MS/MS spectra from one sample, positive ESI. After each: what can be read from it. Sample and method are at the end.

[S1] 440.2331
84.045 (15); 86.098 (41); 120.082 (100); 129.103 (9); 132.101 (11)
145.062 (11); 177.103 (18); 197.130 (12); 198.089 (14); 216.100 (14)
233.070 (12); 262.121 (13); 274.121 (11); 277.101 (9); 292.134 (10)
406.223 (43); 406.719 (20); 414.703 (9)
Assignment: By mass alone: 120.082 C8H10N+, 86.098 C5H12N+, 84.045 C4H6NO+. Possible markers: 120.082 (phenylalanine immonium), 86.098 (leucine or isoleucine immonium). Elutes at 3.6 min.

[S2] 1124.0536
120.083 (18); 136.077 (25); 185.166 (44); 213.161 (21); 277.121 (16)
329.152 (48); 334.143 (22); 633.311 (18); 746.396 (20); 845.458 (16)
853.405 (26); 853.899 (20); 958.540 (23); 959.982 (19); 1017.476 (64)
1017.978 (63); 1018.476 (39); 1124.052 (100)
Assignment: By mass alone: 120.083 C8H10N+. Possible markers: 120.083 (phenylalanine immonium). Elutes at 3.6 min.

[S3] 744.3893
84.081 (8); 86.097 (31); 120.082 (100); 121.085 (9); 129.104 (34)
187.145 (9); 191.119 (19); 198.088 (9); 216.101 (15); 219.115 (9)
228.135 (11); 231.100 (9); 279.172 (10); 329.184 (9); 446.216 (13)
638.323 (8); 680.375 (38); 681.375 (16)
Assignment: Losses from the precursor: CH2O2 + H2O to 680.375. By mass alone: 120.082 C8H10N+, 86.097 C5H12N+, 84.081 C5H10N+. Possible markers: 120.082 (phenylalanine immonium), 86.097 (leucine or isoleucine immonium). Elutes at 4.1 min.

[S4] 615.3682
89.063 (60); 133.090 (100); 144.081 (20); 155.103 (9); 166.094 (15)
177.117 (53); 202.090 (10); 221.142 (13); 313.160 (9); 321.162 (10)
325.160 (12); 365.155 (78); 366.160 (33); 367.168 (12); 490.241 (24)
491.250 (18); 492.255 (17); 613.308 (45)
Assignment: By mass alone: 144.081 C10H10N+. Elutes at 4.1 min.

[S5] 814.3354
136.076 (1); 159.092 (1); 209.074 (1); 442.150 (1); 443.152 (1)
513.250 (1); 628.258 (7); 629.258 (4); 630.267 (1); 641.286 (3)
642.292 (1); 756.298 (19) C37H47N7NaO5S2+ (loss of C3H6O); 757.300 (9); 758.298 (4); 759.302 (1)
784.332 (1) C39H51N7NaO5S2+ (loss of CH2O); 785.343 (1); 814.338 (100) C40H53N7NaO6S2+ precursor
Assignment: Tentatively CN(Cc1csc(C(C)(C)O)n1)C(=O)NC(CCN1CCOCC1)C(=O)NC(CCC(Cc1ccccc1)NC(=O)OCc1cncs1)Cc1ccccc1 (C40H53N7O6S2, [M+Na]+). Elutes at 4.7 min.
Structure candidates for C40H53N7O6S2 [M+Na]+, most likely first: CN(Cc1csc(C(C)(C)O)n1)C(=O)NC(CCN1CCOCC1)C(=O)NC(CCC(Cc1ccccc1)NC(=O)OCc1cncs1)Cc1ccccc1, p=69%; none of these, p=31%

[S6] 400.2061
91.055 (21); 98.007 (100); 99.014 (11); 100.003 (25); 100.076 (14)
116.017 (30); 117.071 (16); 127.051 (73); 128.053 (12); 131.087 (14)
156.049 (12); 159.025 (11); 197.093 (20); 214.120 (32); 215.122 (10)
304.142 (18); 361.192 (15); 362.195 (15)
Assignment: By mass alone: 131.087 C10H11+, 117.071 C9H9+, 100.003 C3H2NO3+, 91.055 C7H7+. Possible markers: 91.055 (benzyl or tropylium). Elutes at 4.7 min.

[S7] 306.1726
153.072 (3); 167.081 (3); 178.071 (6); 180.082 (27) C13H10N+ (loss of C5H10N4); 181.083 (6)
190.067 (13) C14H8N+ (loss of C4H12N4); 191.073 (6); 192.077 (10); 194.062 (3); 205.077 (4)
206.085 (28) C14H10N2+•; 207.092 (100) C14H11N2+ (loss of C4H9N3); 208.097 (11); 235.098 (4)
Assignment: Likely formula C18H19N5 ([M+H]+, ion C18H20N5+). Likely class: Benzene and substituted derivatives. Elutes at 5.4 min.

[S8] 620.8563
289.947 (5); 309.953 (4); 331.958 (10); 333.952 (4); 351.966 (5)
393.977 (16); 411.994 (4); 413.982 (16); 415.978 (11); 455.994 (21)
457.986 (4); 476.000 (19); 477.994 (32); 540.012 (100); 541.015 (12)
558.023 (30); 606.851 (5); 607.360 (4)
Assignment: Likely inorganic or metal-containing ion. Elutes at 8.0 min.

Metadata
Source: Homo sapiens
MS platform: maXis
Preparation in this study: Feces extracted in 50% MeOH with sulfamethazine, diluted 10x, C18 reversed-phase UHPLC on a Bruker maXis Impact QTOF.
Sample metadata: treatment: no buffer; material: feces; extract: 50% methanol; method: C18 RP-UHPLC, Bruker maXis Impact; clinical group: HIV infection with opioid and methamphetamine addiction
Title: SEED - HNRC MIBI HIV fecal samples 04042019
Tags: CMI, SEED, HIV, fecal, Human
Repository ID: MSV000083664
